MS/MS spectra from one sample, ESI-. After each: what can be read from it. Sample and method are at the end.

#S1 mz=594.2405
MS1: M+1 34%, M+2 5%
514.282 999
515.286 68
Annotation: Ion C26H44NO10S2-, likely [M-H]- of C26H45NO10S2; structure open. Observed at 249 s. CE 30.

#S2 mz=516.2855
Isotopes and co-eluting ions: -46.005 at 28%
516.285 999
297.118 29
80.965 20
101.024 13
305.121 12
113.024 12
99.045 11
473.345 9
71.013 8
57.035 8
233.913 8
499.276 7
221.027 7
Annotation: No confident match or formula. Observed at 250 s. CE 30.

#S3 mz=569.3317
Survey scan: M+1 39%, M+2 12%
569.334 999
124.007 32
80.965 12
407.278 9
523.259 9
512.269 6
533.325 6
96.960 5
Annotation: Ion formula probably C30H49O10-. This scan alone may not settle the call. Observed at 250 s. CE 30.

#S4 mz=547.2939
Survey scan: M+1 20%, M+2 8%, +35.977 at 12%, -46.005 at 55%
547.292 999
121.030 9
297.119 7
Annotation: Ion formula probably C27H49O7P2-. Observed at 250 s. CE 30.
Peak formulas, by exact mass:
- 121.030: C7H5O2-
- 547.292: C27H49O7P2- (precursor)

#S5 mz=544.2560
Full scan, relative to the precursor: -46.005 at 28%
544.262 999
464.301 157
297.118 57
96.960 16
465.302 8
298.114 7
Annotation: Neutral losses: SO3 to 464.301. Formula candidates: C26H42NO9S- 0.16. Observed at 251 s. CE 30.

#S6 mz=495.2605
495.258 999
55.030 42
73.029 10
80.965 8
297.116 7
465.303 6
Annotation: No confident match or formula. Observed at 252 s. CE 30.

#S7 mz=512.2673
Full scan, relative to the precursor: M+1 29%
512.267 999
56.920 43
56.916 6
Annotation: Ion formula probably C26H42NO7S-. Another ion of the same compound would help confirm this. Observed at 253 s. CE 30.

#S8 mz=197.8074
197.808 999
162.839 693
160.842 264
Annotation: Likely inorganic or metal-containing ion. This scan alone may not settle the call. Observed at 253 s. CE 30.

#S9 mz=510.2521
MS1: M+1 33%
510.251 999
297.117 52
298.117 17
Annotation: Ion formula probably C26H40NO7S-. Another ion of the same compound would help confirm this. Observed at 253 s. CE 30.

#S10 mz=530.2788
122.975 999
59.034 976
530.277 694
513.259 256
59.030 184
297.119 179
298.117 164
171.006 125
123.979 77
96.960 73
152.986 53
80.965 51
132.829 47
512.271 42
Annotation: Ion formula probably C26H44NO8S-. This scan alone may not settle the call. Observed at 254 s. CE 30.

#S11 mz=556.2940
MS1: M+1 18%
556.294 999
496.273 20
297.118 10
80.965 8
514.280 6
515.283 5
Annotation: Ion formula probably C28H46NO8S-. This scan alone may not settle the call. Observed at 254 s. CE 30.
Peak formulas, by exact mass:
- 80.965: HO3S-
- 297.118: C18H19NOS-•
- 496.273: C26H42NO6S-
- 556.294: C28H46NO8S- (precursor)

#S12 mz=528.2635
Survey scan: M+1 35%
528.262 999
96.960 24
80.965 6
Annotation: Ion C26H42NO8S-, likely [M-H]- of C26H43NO8S; structure open. Likely class: Steroids and steroid derivatives. This scan alone may not settle the call. Observed at 255 s. CE 30.
Peak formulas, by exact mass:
- 80.965: HO3S-
- 96.960: HO4S-
- 528.262: C26H42NO8S- (precursor)
Chance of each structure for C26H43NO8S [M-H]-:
- 0.26 CC(C=CC(=O)NCCS(=O)(=O)O)C1CCC2C3C(O)C(O)C4CC(O)CCC4(C)C3CC(O)C12C
- 0.03 CC(CCC(=O)NCCS(=O)(=O)O)C1CCC2C3C(O)C(O)C4CC(=O)CCC4(C)C3CC(O)C12C
- 0.71 other

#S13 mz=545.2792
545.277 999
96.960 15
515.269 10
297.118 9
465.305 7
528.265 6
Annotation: Ion C27H45O9S-, likely [M-H]- of C27H46O9S; structure open. This scan alone may not settle the call. Observed at 257 s. CE 30.
Peak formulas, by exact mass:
- 96.960: HO4S-
- 297.118: C11H21O9-
- 515.269: C26H43O8S-
- 545.277: C27H45O9S- (precursor)
Chance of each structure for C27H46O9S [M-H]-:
- 0.12 COC1OC(OC)C(O)(CCC2C(=COS(=O)(=O)O)CCC3C2(C)CCC2C(C)(C)CCCC23C)C1O
- 0.88 other

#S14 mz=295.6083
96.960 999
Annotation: Likely multiply charged ion. Another ion of the same compound would help confirm this. Observed at 258 s. CE 30.

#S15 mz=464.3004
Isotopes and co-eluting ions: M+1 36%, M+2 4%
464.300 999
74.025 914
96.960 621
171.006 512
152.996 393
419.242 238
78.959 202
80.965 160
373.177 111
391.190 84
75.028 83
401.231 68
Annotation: Ion formula probably C26H42NO6-. This scan alone may not settle the call. Observed at 258 s. CE 30.

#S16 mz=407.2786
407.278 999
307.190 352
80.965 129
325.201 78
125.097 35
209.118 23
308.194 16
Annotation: Ion formula probably C24H39O5-. Possibly formed in the source. The spectrum may be mixed. Observed at 258 s. CE 30.
Peak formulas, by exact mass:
- 125.097: C8H13O-
- 209.118: C12H17O3-
- 307.190: C18H27O4-
- 325.201: C18H29O5-
- 407.278: C24H39O5- (precursor)

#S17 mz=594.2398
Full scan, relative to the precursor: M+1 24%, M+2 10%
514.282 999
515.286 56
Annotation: Ion C26H44NO10S2-, likely [M-H]- of C26H45NO10S2; structure open. Likely class: Steroids and steroid derivatives. Observed at 259 s. CE 30.
Peak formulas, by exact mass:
- 514.282: C26H44NO7S-
Chance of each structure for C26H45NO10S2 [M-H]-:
- 0.12 CC(CCC(=O)NCCS(=O)(=O)O)C1CCC2C3C(OS(=O)(=O)O)CC4CC(O)CCC4(C)C3CC(O)C12C
- 0.10 CC(CCC(=O)NCCS(=O)(=O)O)C1CCC2C3C(OS(=O)(=O)O)C(O)C4CC(O)CCC4(C)C3CCC12C
- 0.10 3-Sulfocholyltaurine, CC(CCC(=O)NCCS(=O)(=O)O)C1CCC2C3C(O)CC4CC(OS(=O)(=O)O)CCC4(C)C3CC(O)C12C
- 0.68 other

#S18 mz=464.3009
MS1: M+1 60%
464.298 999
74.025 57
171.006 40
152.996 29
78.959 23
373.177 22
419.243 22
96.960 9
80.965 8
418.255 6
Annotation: Ion formula probably C26H42NO6-. This scan alone may not settle the call. Observed at 259 s. CE 30.

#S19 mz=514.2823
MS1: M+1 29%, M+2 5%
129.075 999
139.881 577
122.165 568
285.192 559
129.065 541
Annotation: Ion formula probably C26H44NO7S-. This scan alone may not settle the call. Observed at 260 s. CE 30.

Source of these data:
Organism: Mus musculus
MS platform: Thermo Orbitrap Exploris 120
Treatment: sodium fluoride (gavage)
Time: 8 weeks
Strain: C57BL/6J
Dose: 12 mg/kg
Material: ileal contents
Extract: 80% methanol-water
Dataset: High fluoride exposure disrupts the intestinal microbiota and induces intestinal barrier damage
